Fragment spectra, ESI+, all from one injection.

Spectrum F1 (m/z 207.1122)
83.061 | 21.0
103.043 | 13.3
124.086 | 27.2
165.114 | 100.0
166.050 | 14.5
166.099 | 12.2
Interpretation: Best ion formula, uncertain: C11H15N2O2+. (p = 0.54). Eluted at 203 s.
Peak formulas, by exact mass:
  166.099 C10H14O2+•
  165.114 C10H15NO+•
  103.043 C7H5N+•
  83.061 C4H7N2+

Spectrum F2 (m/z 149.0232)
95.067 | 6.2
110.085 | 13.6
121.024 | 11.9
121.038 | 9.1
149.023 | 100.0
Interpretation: Ion formula C8H5O3+; adduct and structure open. Eluted at 204 s.

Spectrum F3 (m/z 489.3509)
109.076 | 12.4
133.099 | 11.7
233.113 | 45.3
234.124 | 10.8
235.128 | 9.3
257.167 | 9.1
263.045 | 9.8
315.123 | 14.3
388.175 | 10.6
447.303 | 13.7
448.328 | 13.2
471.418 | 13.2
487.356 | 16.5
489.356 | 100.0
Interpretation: Neutral losses: C3H6 to 447.303. Small ions: 109.076 C6H9N2+. Eluted at 203 s.

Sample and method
MS platform: maXis
Run type: blank
Study: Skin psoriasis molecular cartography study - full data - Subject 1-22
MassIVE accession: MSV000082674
